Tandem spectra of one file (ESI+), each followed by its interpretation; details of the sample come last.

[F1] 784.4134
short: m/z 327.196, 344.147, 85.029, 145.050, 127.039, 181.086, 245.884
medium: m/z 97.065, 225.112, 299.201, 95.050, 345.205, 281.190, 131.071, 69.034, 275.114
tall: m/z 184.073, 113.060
Low-mass fragments fit 131.071 C6H11O3+, 113.060 C6H9O2+, 97.065 C6H9O+, 95.050 C6H7O+, 69.034 C4H5O+. Retention time: 6.6 min.

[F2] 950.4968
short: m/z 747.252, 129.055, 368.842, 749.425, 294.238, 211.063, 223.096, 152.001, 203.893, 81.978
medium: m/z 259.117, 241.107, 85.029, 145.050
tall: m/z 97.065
Ion C45H76NO20+, likely [M+NH4]+ of C45H72O20; structure open. Likely class: Steroids and steroid derivatives. A better scan would help confirm this. Retention time: 6.5 min.
Assigned peaks: 259.117 C12H19O6+ | 241.107 C12H17O5+ | 223.096 C12H15O4+ | 129.055 C6H9O3+ | 97.065 C6H9O+ | 85.029 C4H5O2+

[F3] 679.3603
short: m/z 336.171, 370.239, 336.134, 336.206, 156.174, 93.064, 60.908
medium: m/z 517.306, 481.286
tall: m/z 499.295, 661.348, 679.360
Best ion formula, uncertain: C30H55N4O11S+. This ion alone may not settle the call. Retention time: 6.5 min.
Assigned peaks: 679.360 C30H55N4O11S+ precursor | 661.348 C30H53N4O10S+ loss of H2O | 517.306 C24H45N4O6S+ loss of C6H10O5 | 499.295 C24H43N4O5S+ loss of C6H12O6 | 370.239 C23H32NO3+ | 336.171 C20H22N3O2+ | 336.134 C19H18N3O3+

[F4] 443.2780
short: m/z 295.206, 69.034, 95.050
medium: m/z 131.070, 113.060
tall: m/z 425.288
Composition C27H39O5+; not identified further. A better scan would help confirm this. Retention time: 6.5 min.

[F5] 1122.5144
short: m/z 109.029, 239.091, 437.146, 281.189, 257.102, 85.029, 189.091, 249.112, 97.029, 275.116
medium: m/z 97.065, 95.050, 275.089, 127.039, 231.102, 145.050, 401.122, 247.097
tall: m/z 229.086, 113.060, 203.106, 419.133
Low-mass fragments fit 113.060 C6H9O2+, 109.029 C6H5O2+, 97.065 C6H9O+, 97.029 C5H5O2+, 95.050 C6H7O+, 85.029 C4H5O2+. Retention time: 6.6 min.

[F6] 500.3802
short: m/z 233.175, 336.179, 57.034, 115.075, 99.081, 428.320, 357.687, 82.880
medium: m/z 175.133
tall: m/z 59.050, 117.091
[M+NH4]+ of C24H50O9, probably PPG (8), CC(O)COC(C)COC(C)COC(C)COC(C)COC(C)COC(C)COC(C)CO. Likely class: Organooxygen compounds. Retention time: 6.6 min.
Assigned peaks: 233.175 C12H25O4+ | 175.133 C9H19O3+ | 117.091 C6H13O2+ | 115.075 C6H11O2+ | 99.081 C6H11O+ | 59.050 C3H7O+ | 57.034 C3H5O+
Ranked candidates for C24H50O9 [M+NH4]+: PPG (8), CC(O)COC(C)COC(C)COC(C)COC(C)COC(C)COC(C)COC(C)CO: 0.72 | CC(O)COC(C)COC(C)COC(C)COCC(C)OCC(C)OCC(C)OCC(C)O: 0.06 | not listed: 0.22

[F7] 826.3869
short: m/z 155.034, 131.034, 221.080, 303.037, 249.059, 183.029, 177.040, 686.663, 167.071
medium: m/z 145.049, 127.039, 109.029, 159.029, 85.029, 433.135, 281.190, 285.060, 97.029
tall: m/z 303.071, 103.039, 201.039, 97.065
Ion C40H60NO17+, likely [M+NH4]+ of C40H56O17; structure open. Retention time: 6.5 min.
Assigned peaks: 433.135 C18H25O12+ | 303.071 C12H15O9+ | 285.060 C12H13O8+ | 281.190 C20H25O+ | 221.080 C12H13O4+ | 201.039 C8H9O6+ | 183.029 C8H7O5+ | 177.040 C6H9O6+ | 159.029 C6H7O5+ | 155.034 C7H7O4+ | 131.034 C5H7O4+ | 109.029 C6H5O2+ | 103.039 C4H7O3+ | 97.065 C6H9O+ | 97.029 C5H5O2+ | 85.029 C4H5O2+

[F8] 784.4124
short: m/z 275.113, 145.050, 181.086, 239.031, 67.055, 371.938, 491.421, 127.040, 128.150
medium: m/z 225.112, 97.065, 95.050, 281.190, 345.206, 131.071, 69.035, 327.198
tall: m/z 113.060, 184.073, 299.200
Low-mass fragments fit 131.071 C6H11O3+, 113.060 C6H9O2+, 97.065 C6H9O+, 95.050 C6H7O+. Retention time: 6.6 min.

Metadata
Species: Huernia zebrina
Acquired on: Orbitrap Fusion
Study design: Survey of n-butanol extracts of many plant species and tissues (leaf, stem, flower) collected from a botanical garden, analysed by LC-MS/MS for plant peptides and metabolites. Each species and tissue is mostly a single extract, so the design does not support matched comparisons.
Setting: botanical garden, adult live plants
Material: leaf
Title: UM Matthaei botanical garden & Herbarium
